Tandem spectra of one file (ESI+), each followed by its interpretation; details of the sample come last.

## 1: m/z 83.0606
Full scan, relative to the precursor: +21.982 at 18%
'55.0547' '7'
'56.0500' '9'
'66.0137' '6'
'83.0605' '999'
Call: Ion C4H7N2+, likely [M+H]+ of C4H6N2; structure open. Retention 445 s. CE 30.

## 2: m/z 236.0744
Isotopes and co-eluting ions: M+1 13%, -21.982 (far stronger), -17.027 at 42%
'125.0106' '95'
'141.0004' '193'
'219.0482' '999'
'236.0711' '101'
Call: Best ion formula, uncertain: C12H14NO2S+. Retention 450 s. CE 30.
Peak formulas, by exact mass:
- 141.0004 C6H5O2S+ (loss of C6H9N)
- 219.0482 C12H11O2S+ (loss of NH3)

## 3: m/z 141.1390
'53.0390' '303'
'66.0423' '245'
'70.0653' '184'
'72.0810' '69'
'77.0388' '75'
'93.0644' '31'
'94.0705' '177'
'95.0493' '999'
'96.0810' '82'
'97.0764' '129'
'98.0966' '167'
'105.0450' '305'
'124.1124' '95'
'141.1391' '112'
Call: Ion C8H17N2+, likely [M+H]+ of C8H16N2; structure open. Some main peaks are unassigned, so the spectrum may be mixed. The spectrum may be mixed. Retention 454 s. CE 30.

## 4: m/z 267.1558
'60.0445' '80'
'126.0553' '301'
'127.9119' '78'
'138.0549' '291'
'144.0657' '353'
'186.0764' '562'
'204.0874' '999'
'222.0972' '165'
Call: [M+NH4]+ of C10H19NO6; best candidate, uncertain: CCOC1OC(CO)C(O)C(O)C1NC(C)=O. Likely class: Organooxygen compounds. Retention 448 s. CE 30.
Ranked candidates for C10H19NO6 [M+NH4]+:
- CCOC1OC(CO)C(O)C(O)C1NC(C)=O, p=56%
- none of these, p=44%
Peak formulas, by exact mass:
- 60.0445 C2H6NO+
- 126.0553 C6H8NO2+
- 138.0549 C7H8NO2+
- 144.0657 C6H10NO3+
- 186.0764 C8H12NO4+ (loss of C2H11NO2)
- 204.0874 C8H14NO5+ (loss of C2H9NO)
- 222.0972 C8H16NO6+ (loss of C2H7N)

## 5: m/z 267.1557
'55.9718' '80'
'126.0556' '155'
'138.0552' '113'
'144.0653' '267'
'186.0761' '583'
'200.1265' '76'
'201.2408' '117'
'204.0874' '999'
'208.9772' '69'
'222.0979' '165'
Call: [M+NH4]+ of C10H19NO6; best candidate, uncertain: CCOC1OC(CO)C(O)C(O)C1NC(C)=O. Retention 451 s. CE 30.
Ranked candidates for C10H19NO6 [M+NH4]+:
- CCOC1OC(CO)C(O)C(O)C1NC(C)=O, p=54%
- none of these, p=46%
Peak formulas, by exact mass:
- 126.0556 C6H8NO2+
- 138.0552 C7H8NO2+
- 144.0653 C6H10NO3+
- 186.0761 C8H12NO4+ (loss of C2H11NO2)
- 204.0874 C8H14NO5+ (loss of C2H9NO)
- 222.0979 C8H16NO6+ (loss of C2H7N)

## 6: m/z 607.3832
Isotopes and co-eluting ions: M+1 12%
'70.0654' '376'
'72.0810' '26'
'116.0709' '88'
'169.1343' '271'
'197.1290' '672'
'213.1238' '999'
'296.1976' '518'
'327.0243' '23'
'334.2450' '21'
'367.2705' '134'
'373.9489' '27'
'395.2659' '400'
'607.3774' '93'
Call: Tentatively CC(C)C(NC(=O)C1CCCN1)C(=O)NC(C(=O)NC(C(=O)N1CCCC1C(=O)N1CCCC1C(=O)O)C(C)C)C(C)C or a related isomer (C30H50N6O7, [M+H]+). Likely class: Polypeptides. Retention 447 s. CE 30.
Ranked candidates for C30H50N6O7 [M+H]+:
- CC(C)C(NC(=O)C1CCCN1)C(=O)NC(C(=O)NC(C(=O)N1CCCC1C(=O)N1CCCC1C(=O)O)C(C)C)C(C)C, p=62%
- none of these, p=38%
Peak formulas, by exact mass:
- 70.0654 C4H8N+
- 116.0709 C5H10NO2+
- 169.1343 C9H17N2O+
- 197.1290 C10H17N2O2+
- 213.1238 C10H17N2O3+
- 296.1976 C15H26N3O3+
- 395.2659 C20H35N4O4+
- 607.3774 C30H51N6O7+ precursor

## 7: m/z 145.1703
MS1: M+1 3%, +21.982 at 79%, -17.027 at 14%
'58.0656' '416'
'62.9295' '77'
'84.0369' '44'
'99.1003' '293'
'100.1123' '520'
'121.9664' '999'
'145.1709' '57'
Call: Best ion formula, uncertain: C8H21N2+. Some main peaks are unassigned, so the spectrum may be mixed. Retention 444 s. CE 30.

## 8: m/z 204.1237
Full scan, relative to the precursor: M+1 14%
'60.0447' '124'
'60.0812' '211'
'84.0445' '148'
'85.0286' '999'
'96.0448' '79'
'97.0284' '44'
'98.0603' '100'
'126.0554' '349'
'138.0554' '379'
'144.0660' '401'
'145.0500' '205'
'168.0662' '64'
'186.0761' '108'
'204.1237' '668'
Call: Tentatively Acetylcarnitine, CC(=O)OC(CC(=O)O)C[N+](C)(C)C or a related isomer (C9H18NO4, [M]+). Likely class: Fatty Acyls. Retention 445 s. CE 30.
Ranked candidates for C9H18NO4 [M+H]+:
- Acetylcarnitine, CC(=O)OC(CC(=O)O)C[N+](C)(C)C, p=30%
- none of these, p=70%
Peak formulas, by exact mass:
- 60.0447 C2H6NO+
- 60.0812 C3H10N+
- 84.0445 C4H6NO+
- 85.0286 C4H5O2+
- 96.0448 C5H6NO+
- 97.0284 C5H5O2+
- 98.0603 C5H8NO+
- 126.0554 C6H8NO2+ (loss of C3H10O2)
- 138.0554 C7H8NO2+ (loss of C2H10O2)
- 144.0660 C6H10NO3+ (loss of C3H8O)
- 145.0500 C6H9O4+ (loss of C3H9N)
- 204.1237 C9H18NO4+ precursor

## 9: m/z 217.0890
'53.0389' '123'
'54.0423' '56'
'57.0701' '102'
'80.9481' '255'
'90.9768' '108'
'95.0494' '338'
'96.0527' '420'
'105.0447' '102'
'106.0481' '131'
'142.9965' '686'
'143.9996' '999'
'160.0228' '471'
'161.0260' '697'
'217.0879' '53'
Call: Mass differences fit C4H8 to 161.0260. By mass alone: 95.0494 C6H7O+, 57.0701 C4H9+, 53.0389 C4H5+. Formula: undetermined. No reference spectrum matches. Retention 443 s. CE 30.

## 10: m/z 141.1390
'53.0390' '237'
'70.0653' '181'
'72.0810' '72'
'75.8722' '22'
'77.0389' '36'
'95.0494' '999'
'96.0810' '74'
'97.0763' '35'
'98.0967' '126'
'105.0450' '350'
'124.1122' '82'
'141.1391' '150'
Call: Ion C8H17N2+, likely [M+H]+ of C8H16N2; structure open. Some main peaks are unassigned, so the spectrum may be mixed. The spectrum may be mixed. Retention 443 s. CE 30.

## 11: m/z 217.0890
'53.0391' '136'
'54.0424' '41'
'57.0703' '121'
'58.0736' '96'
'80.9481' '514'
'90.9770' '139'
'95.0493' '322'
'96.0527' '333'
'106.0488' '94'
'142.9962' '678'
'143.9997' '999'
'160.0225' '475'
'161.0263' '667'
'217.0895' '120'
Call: Mass differences fit C4H8 to 161.0263. By mass alone: 95.0493 C6H7O+, 57.0703 C4H9+, 53.0391 C4H5+. Formula: undetermined. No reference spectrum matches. Retention 447 s. CE 30.

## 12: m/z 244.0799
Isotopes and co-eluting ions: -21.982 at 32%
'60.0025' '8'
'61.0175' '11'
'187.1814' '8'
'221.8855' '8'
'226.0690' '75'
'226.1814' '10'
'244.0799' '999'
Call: Ion C8H15NNaO6+, likely [M+Na]+ of C8H15NO6; structure open. A better scan would help confirm this. Retention 448 s. CE 30.
Peak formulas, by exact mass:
- 226.0690 C8H13NNaO5+ (loss of H2O)
- 244.0799 C8H15NNaO6+ precursor

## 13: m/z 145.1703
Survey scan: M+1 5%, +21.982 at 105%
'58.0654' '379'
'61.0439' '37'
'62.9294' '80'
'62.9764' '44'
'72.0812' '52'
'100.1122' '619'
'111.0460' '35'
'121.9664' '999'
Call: Ion C8H21N2+, likely [M+H]+ of C8H20N2; structure open. Some main peaks are unassigned, so the spectrum may be mixed. Retention 451 s. CE 30.

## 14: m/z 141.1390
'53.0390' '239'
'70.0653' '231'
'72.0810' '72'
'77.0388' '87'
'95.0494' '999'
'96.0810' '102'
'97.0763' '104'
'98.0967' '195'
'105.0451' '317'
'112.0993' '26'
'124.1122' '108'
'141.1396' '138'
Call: Ion C8H17N2+, likely [M+H]+ of C8H16N2; structure open. Some main peaks are unassigned, so the spectrum may be mixed. The spectrum may be mixed. Retention 451 s. CE 30.

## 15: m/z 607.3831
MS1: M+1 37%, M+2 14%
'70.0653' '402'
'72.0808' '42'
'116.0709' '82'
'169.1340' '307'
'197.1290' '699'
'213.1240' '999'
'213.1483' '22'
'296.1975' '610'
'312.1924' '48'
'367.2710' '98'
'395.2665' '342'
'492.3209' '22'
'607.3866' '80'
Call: Tentatively CC(C)C(NC(=O)C1CCCN1)C(=O)NC(C(=O)NC(C(=O)N1CCCC1C(=O)N1CCCC1C(=O)O)C(C)C)C(C)C or a related isomer (C30H50N6O7, [M+H]+). Retention 442 s. CE 30.
Ranked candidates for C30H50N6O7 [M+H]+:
- CC(C)C(NC(=O)C1CCCN1)C(=O)NC(C(=O)NC(C(=O)N1CCCC1C(=O)N1CCCC1C(=O)O)C(C)C)C(C)C, p=62%
- none of these, p=38%
Peak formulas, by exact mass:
- 70.0653 C4H8N+
- 72.0808 C4H10N+
- 116.0709 C5H10NO2+
- 169.1340 C9H17N2O+
- 197.1290 C10H17N2O2+
- 213.1240 C10H17N2O3+
- 296.1975 C15H26N3O3+
- 312.1924 C15H26N3O4+
- 395.2665 C20H35N4O4+
- 607.3866 C30H51N6O7+ precursor

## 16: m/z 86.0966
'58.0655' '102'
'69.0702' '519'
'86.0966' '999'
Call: Ion C5H12N+, likely [M+H]+ of C5H11N; structure open. Retention 442 s. CE 30.
Peak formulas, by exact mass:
- 58.0655 C3H8N+ (loss of C2H4)
- 69.0702 C5H9+ (loss of NH3)
- 86.0966 C5H12N+ precursor

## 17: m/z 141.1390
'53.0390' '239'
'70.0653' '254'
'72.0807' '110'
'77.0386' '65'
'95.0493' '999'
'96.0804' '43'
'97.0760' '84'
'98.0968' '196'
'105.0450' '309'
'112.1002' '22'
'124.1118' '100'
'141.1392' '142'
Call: Ion C8H17N2+, likely [M+H]+ of C8H16N2; structure open. Some main peaks are unassigned, so the spectrum may be mixed. The spectrum may be mixed. Retention 447 s. CE 30.

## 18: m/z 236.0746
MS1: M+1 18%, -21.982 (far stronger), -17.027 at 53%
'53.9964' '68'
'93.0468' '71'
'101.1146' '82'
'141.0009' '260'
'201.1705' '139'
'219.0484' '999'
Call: Best ion formula, uncertain: C12H14NO2S+. Retention 446 s. CE 30.
Peak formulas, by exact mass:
- 141.0009 C6H5O2S+ (loss of C6H9N)
- 219.0484 C12H11O2S+ (loss of NH3)

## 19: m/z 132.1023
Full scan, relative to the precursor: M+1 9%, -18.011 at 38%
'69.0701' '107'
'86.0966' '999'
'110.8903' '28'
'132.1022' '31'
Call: Ion C6H14NO2+, likely [M+H]+ of C6H13NO2; structure open. Likely class: Carboxylic acids and derivatives. Retention 441 s. CE 30.
Ranked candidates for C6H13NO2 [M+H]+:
- Isoleucine, CCC(C)C(N)C(=O)O, p=30%
- Leucine, CC(C)CC(N)C(=O)O, p=16%
- Norleucine, CCCCC(N)C(=O)O, p=5%
- none of these, p=49%
Peak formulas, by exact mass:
- 69.0701 C5H9+ (loss of CH5NO2)
- 86.0966 C5H12N+ (loss of CH2O2)
- 132.1022 C6H14NO2+ precursor

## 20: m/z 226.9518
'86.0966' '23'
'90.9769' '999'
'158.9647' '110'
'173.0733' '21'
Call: Reads as inorganic or metal-containing ion. Retention 450 s. CE 30.

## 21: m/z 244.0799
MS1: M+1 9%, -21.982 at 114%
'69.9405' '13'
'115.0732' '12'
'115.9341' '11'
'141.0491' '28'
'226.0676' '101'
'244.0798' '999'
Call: Best ion formula, uncertain: C8H15NNaO6+. A better scan would help confirm this. Retention 452 s. CE 30.

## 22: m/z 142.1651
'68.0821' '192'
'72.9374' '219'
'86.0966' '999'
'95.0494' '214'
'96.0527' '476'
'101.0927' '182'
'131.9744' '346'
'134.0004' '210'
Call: Formula: undetermined. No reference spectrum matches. The spectrum may be mixed. Retention 445 s. CE 30.

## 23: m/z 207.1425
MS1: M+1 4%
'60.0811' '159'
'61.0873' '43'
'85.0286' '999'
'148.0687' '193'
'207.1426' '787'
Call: Mass differences fit C3H9N to 148.0687. Formula: undetermined. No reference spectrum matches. Retention 441 s. CE 30.

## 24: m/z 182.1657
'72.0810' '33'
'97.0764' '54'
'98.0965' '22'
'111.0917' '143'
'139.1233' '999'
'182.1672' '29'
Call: Ion C10H20N3+, likely [M+H]+ of C10H19N3; structure open. Retention 448 s. CE 30.
Peak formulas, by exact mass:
- 97.0764 C5H9N2+ (loss of C5H11N)
- 111.0917 C6H11N2+ (loss of C4H9N)
- 139.1233 C8H15N2+ (loss of C2H5N)
- 182.1672 C10H20N3+ precursor

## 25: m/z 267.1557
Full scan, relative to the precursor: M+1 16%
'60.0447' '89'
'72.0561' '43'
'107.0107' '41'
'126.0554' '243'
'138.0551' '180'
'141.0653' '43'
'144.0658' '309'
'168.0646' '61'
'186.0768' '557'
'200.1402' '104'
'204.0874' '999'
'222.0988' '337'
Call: [M+NH4]+ of C10H19NO6; best candidate, uncertain: CCOC1OC(CO)C(O)C(O)C1NC(C)=O. Likely class: Organooxygen compounds. Retention 444 s. CE 30.
Ranked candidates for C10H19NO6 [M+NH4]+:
- CCOC1OC(CO)C(O)C(O)C1NC(C)=O, p=55%
- none of these, p=45%
Peak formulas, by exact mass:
- 60.0447 C2H6NO+
- 126.0554 C6H8NO2+
- 138.0551 C7H8NO2+
- 141.0653 C6H9N2O2+
- 144.0658 C6H10NO3+
- 186.0768 C8H12NO4+ (loss of C2H11NO2)
- 204.0874 C8H14NO5+ (loss of C2H9NO)
- 222.0988 C8H16NO6+ (loss of C2H7N)

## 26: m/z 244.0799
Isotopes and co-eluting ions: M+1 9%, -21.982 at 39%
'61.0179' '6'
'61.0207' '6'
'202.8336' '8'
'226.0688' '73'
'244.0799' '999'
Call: Ion C8H15NNaO6+, likely [M+Na]+ of C8H15NO6; structure open. Retention 444 s. CE 30.
Peak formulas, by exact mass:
- 226.0688 C8H13NNaO5+ (loss of H2O)
- 244.0799 C8H15NNaO6+ precursor

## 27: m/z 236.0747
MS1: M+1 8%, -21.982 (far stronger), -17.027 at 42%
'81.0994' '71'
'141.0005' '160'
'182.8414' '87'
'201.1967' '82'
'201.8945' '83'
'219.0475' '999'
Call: Likely Diphenylsulfone, O=S(=O)(c1ccccc1)c1ccccc1 (C12H10O2S, [M+NH4]+). A better scan would help confirm this. Retention 454 s. CE 30.
Ranked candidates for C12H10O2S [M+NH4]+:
- Diphenylsulfone, O=S(=O)(c1ccccc1)c1ccccc1, p=76%
- none of these, p=24%
Peak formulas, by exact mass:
- 141.0005 C6H5O2S+ from *S(=O)(=O)c1ccccc1
- 219.0475 C12H11O2S+ (loss of NH3)

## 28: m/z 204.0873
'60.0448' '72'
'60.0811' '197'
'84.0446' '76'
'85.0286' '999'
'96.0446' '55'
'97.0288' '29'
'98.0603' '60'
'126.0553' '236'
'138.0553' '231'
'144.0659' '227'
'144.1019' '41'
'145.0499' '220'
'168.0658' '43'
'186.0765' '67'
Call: [M+H-H2O]+ of C8H15NO6; best candidate, uncertain: N-acetylglucosamine, CC(=O)NC1C(O)OC(CO)C(O)C1O. Likely class: Organooxygen compounds. The spectrum may be mixed. Retention 442 s. CE 30.
Ranked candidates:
- N-acetylglucosamine, CC(=O)NC1C(O)OC(CO)C(O)C1O as [M+H-H2O]+, p=57%
- N-Acetyl-glucopyranosylamine, CC(=O)NC1OC(CO)C(O)C(O)C1O as [M+H-H2O]+, p=9%
- CC1=NC2C(O1)OC(CO)C(O)C2O as [M+H]+, p=3%
- none of these, p=31%
Peak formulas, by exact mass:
- 60.0448 C2H6NO+
- 60.0811 C3H10N+
- 84.0446 C4H6NO+
- 85.0286 C4H5O2+
- 96.0446 C5H6NO+
- 98.0603 C5H8NO+
- 126.0553 C6H8NO2+ (loss of C2H6O3)
- 138.0553 C7H8NO2+ (loss of CH6O3)
- 144.0659 C6H10NO3+ (loss of C2H4O2)
- 145.0499 C6H9O4+ (loss of C2H5NO)
- 168.0658 C8H10NO3+ (loss of 2 H2O)
- 186.0765 C8H12NO4+ (loss of H2O)

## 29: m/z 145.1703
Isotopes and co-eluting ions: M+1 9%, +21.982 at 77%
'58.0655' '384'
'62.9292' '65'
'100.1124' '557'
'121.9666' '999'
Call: Best ion formula, uncertain: C8H21N2+. Some main peaks are unassigned, so the spectrum may be mixed. Retention 447 s. CE 30.

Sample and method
Source: Homo sapiens
Acquired on: Thermo Q Exactive Plus Orbitrap
Run details: time: time point 18; method: HILIC, positive mode; material: jejunum lumen supernatant; factor: Time point 18
Project: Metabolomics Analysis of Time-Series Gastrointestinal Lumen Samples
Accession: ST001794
